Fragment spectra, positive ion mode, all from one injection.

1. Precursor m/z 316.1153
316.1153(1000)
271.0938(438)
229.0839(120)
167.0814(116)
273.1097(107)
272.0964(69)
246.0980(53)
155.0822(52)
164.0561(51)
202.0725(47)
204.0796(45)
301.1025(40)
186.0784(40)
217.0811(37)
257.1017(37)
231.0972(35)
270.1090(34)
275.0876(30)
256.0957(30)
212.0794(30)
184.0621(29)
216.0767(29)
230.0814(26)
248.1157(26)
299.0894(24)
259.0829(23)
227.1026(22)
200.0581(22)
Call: Precursor loses HNCO to 273.1097, CH3NO to 271.0938. Tentative formulas, best first: C13H22N3O2S2+ 0.57; C12H18N3O7+ 0.41. Top candidate: [M+H]+ of C13H21N3O2S2. If C13H22N3O2S2+: fragments: 299.0894 C13H19N2O2S2+, 275.0876 C11H19N2O2S2+, 273.1097 C12H21N2OS2+, 271.0938 C12H19N2OS2+, 270.1090 C12H20N3S2+, 259.0829 C12H19O2S2+, 246.0980 C11H20NOS2+, 231.0972 C10H19N2S2+, 229.0839 C10H17N2S2+, 204.0796 C7H14N3O2S+, 202.0725 C9H16NS2+, 167.0814 C8H11N2O2+, 164.0561 C6H14NS2+, 155.0822 C7H11N2O2+. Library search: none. tR 0.5 min.

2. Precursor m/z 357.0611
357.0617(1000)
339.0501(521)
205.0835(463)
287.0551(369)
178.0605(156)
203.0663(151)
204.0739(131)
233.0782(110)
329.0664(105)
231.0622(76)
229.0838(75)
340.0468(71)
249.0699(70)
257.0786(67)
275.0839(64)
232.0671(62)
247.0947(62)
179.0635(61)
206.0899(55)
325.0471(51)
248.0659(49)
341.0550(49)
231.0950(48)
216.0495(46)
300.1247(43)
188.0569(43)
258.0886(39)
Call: Precursor loses H2O to 339.0501, CO to 329.0664. Tentative formulas, best first: C15H13F3N2O3P+ 0.73. Top candidate: [M+H]+ of C15H12F3N2O3P. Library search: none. tR 0.5 min.

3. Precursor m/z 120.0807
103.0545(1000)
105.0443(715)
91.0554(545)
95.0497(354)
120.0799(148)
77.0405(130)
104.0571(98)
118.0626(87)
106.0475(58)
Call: Ion formula C8H10N+; adduct and structure open. A better scan would help confirm this. tR 0.6 min.

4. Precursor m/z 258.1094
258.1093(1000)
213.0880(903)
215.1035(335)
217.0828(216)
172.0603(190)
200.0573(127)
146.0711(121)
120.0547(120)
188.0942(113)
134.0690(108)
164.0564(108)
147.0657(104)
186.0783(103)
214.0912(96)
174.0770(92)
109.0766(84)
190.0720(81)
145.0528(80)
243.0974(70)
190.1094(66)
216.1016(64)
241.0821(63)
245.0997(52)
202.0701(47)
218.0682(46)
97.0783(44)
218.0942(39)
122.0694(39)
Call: Precursor loses HNCO to 215.1035, CH3NO to 213.0880. Tentative formulas, best first: C10H16N3O5+ 0.81; C8H21NO6P+ 0.13. Top candidate: [M+H]+ of C10H15N3O5. If C10H16N3O5+: peaks explained: 241.0821 C10H13N2O5+, 217.0828 C8H13N2O5+, 215.1035 C9H15N2O4+, 213.0880 C9H13N2O4+, 202.0701 C8H12NO5+, 190.0720 C7H12NO5+, 174.0770 C7H12NO4+, 172.0603 C7H10NO4+, 164.0564 C5H10NO5+, 147.0657 C6H11O4+, 146.0711 C8H8N3+, 109.0766 C6H9N2+. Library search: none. tR 0.8 min.

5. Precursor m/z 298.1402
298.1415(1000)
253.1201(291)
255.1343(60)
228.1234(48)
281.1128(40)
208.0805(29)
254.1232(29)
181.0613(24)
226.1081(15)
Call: Precursor loses NH3 to 281.1128, HNCO to 255.1343. No confident formula. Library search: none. tR 1.5 min.

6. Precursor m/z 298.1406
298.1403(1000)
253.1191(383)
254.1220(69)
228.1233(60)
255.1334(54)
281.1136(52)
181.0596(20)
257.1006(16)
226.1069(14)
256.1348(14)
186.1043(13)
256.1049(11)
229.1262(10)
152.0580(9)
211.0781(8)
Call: Precursor loses NH3 to 281.1136, HNCO to 255.1334, CH3NO to 253.1191. Tentative formulas, best first: C13H20N3O5+ 0.88. Top candidate: [M+H]+ of C13H19N3O5. If C13H20N3O5+: main product ions: 281.1136 C13H17N2O5+, 255.1334 C12H19N2O4+, 253.1191 C12H17N2O4+, 228.1233 C11H18NO4+. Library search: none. tR 1.5 min.

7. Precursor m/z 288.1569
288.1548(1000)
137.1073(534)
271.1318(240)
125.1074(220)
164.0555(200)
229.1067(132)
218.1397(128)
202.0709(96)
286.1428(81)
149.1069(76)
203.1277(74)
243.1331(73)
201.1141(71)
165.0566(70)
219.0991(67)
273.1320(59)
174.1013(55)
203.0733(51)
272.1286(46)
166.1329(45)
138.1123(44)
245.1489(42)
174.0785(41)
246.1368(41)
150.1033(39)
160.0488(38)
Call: Fragments with one fitting formula: 149.1069 C9H13N2+, 137.1073 C8H13N2+, 125.1074 C7H13N2+. No confident formula. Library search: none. tR 2.4 min.

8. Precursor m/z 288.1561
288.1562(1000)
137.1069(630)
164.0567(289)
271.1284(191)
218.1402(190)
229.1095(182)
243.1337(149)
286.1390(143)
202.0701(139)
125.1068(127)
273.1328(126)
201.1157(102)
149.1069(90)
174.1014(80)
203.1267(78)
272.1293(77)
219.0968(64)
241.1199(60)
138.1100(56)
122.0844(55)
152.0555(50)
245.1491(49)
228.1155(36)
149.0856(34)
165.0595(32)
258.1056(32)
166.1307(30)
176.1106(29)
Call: Precursor loses NH3 to 271.1284, CH3NO to 243.1337. Fragments with one fitting formula: 149.1069 C9H13N2+, 137.1069 C8H13N2+, 125.1068 C7H13N2+. Tentative formulas, best first: C13H26N3S2+ 0.22. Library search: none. tR 2.4 min.

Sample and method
Source given for the study: food metagenome
Acquired on: maXis
Preparation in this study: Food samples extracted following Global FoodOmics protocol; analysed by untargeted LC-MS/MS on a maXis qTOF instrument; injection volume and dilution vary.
Sample metadata: method: dilution 5x; material: xs trout 15
Title: GFOP - subsets - Qemistree
Keywords: food, global foodomics
